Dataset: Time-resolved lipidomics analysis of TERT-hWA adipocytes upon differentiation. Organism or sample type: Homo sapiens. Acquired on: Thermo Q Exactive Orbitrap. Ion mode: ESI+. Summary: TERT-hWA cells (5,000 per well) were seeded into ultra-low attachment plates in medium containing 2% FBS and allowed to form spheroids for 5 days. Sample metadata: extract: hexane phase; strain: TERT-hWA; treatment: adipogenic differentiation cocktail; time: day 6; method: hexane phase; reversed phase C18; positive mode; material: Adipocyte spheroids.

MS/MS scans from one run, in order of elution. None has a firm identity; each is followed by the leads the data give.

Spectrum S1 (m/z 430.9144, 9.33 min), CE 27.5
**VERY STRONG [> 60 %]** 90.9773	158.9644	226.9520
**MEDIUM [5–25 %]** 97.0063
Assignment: Reads as salt cluster ion (C6H6O12Na7+). Confidence 0.84.

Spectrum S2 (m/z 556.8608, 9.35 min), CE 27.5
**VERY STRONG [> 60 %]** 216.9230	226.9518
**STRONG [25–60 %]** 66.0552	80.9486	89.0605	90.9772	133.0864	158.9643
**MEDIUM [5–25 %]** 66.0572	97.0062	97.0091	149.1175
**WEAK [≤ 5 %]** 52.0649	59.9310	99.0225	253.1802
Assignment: Likely inorganic or metal-containing ion. Confidence 0.80.

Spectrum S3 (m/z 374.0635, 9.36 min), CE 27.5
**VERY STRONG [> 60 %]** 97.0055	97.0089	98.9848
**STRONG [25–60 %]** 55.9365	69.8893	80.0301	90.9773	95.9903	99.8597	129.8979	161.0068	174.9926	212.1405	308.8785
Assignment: Likely inorganic or metal-containing ion. This scan alone may not settle the call. Confidence 0.78.

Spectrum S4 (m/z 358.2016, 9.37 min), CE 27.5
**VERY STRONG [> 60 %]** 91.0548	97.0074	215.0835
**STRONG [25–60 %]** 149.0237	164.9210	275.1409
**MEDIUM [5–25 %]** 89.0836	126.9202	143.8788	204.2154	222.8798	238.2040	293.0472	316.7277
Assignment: Ion formula probably C21H28NO4+. This spectrum alone may not be enough to confirm it. Some main peaks are unassigned, so the spectrum may be mixed.

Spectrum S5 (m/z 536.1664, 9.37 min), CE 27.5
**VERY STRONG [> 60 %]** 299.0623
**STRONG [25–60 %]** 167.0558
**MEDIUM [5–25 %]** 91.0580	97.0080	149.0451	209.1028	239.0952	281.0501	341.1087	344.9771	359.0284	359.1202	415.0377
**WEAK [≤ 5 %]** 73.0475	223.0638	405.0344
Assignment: Likely siloxane background ion. Confidence 0.95.

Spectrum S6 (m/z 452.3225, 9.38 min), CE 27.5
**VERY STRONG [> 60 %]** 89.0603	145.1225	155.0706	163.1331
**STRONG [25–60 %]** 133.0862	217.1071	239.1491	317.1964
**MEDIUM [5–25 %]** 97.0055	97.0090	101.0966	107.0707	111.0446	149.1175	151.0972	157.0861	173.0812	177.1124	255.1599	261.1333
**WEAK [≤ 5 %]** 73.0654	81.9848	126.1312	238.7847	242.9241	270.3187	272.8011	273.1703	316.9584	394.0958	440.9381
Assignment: Likely Bis[2-(2-butoxyethoxy)ethyl] hexandioate, CCCCOCCOCCOC(=O)CCCCC(=O)OCCOCCOCCCC (C22H42O8, [M+NH4]+). Confidence 0.71.
Peak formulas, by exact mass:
  239.1491 C10H23O6+
  217.1071 C10H17O5+
  177.1124 C8H17O4+
  173.0812 C8H13O4+
  163.1331 C8H19O3+
  157.0861 C8H13O3+
  155.0706 C8H11O3+
  151.0972 C6H15O4+
  149.1175 C7H17O3+
  145.1225 C8H17O2+
  133.0862 C6H13O3+
  111.0446 C6H7O2+
  107.0707 C4H11O3+
  101.0966 C6H13O+
  89.0603 C4H9O2+
  73.0654 C4H9O+
Structure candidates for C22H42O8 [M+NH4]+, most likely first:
  0.71 Bis[2-(2-butoxyethoxy)ethyl] hexandioate, CCCCOCCOCCOC(=O)CCCCC(=O)OCCOCCOCCCC
  0.29 other

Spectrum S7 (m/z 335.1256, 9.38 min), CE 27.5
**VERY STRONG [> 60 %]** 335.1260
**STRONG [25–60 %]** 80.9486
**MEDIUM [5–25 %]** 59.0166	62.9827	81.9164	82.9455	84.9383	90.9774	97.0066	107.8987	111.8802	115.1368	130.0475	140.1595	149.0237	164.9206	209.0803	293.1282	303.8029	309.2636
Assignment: The ion is C19H20NaO4+. Another ion of the same compound would help confirm this.

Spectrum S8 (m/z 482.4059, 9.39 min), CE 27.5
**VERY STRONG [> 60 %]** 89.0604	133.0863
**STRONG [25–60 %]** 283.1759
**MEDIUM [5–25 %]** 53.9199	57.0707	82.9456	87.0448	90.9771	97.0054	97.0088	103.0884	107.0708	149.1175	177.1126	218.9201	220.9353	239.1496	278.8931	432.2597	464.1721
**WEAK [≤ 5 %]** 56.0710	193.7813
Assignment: Ion C25H56NO7+, likely [M+NH4]+ of C25H52O7; structure open. Confidence 0.88.
Peak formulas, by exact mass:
  283.1759 C12H27O7+
  239.1496 C10H23O6+
  149.1175 C7H17O3+
  107.0708 C4H11O3+
  87.0448 C4H7O2+
  57.0707 C4H9+
Structure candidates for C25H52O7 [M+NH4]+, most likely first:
  0.27 CCCCCCCCCCCCCOCCOCCOCCOCCOCCOCCO
  0.08 CCCCCCCCCCCC(C)OCCOCCOCCOCCOCCOCCO (in silico)
  0.65 other

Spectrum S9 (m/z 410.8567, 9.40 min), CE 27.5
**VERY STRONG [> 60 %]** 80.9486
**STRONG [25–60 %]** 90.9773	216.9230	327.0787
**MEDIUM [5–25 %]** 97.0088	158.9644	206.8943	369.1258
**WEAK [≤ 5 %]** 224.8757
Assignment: Likely inorganic or metal-containing ion. Confidence 0.80.

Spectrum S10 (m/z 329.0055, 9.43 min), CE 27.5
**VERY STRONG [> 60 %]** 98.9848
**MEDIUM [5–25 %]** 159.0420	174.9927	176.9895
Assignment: Ion formula probably C9H19Cl3O4P+. What was isolated is the M+2 isotope of that ion.

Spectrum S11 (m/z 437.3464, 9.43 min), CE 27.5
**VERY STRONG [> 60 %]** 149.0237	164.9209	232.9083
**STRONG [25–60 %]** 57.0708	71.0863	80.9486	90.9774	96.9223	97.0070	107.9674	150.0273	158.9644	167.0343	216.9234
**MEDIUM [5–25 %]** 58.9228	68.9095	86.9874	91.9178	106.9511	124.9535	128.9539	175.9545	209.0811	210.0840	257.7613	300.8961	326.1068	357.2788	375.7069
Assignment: The ion is C26H46NO4+. What was isolated is the M+1 isotope of that ion.

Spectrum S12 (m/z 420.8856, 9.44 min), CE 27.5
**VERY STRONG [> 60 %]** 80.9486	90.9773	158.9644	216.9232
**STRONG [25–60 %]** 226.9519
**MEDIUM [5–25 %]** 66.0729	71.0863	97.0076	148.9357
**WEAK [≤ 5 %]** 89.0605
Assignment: Likely inorganic or metal-containing ion. Confidence 0.80.

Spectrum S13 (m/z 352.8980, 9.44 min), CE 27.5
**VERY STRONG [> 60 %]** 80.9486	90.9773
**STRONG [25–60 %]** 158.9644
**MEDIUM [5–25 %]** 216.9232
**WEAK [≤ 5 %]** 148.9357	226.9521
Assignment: Likely inorganic or metal-containing ion. Confidence 0.80.

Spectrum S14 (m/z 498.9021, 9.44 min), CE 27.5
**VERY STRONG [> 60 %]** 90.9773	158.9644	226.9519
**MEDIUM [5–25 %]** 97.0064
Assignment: Reads as salt cluster ion (C7H3O10F6Na6+). Confidence 0.96.

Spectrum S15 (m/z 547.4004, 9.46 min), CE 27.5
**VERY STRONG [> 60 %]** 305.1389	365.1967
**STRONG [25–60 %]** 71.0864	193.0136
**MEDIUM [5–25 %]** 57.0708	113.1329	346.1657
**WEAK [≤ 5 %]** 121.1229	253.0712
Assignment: [M+H]+ of C33H54O6; probably Tris(2-ethylhexyl)trimellitate, CCCCC(CC)COC(=O)c1ccc(C(=O)OCC(CC)CCCC)c(C(=O)OCC(CC)CCCC)c1 or a near isomer. Confidence 0.84.
Peak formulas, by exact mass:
  365.1967 C20H29O6+
  305.1389 C17H21O5+
  253.0712 C12H13O6+
  193.0136 C9H5O5+
  113.1329 C8H17+
  71.0864 C5H11+
  57.0708 C4H9+
Structure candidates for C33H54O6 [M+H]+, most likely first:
  0.35 Tris(2-ethylhexyl)trimellitate, CCCCC(CC)COC(=O)c1ccc(C(=O)OCC(CC)CCCC)c(C(=O)OCC(CC)CCCC)c1
  0.17 trioctyl benzene-1,2,4-tricarboxylate, CCCCCCCCOC(=O)c1ccc(C(=O)OCCCCCCCC)c(C(=O)OCCCCCCCC)c1
  0.12 tris(6-methylheptyl) benzene-1,2,4-tricarboxylate, CC(C)CCCCCOC(=O)c1ccc(C(=O)OCCCCCC(C)C)c(C(=O)OCCCCCC(C)C)c1
  0.04 tris(6-methylheptyl) benzene-1,3,5-tricarboxylate, CC(C)CCCCCOC(=O)c1cc(C(=O)OCCCCCC(C)C)cc(C(=O)OCCCCCC(C)C)c1
  0.32 other

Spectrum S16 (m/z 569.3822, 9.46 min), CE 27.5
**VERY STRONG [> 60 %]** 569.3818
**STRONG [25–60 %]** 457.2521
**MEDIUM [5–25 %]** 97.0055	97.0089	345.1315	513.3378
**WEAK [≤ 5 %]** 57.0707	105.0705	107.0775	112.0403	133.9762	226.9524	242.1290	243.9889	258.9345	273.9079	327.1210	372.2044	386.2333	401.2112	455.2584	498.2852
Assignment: Ion formula probably C33H54NaO6+.
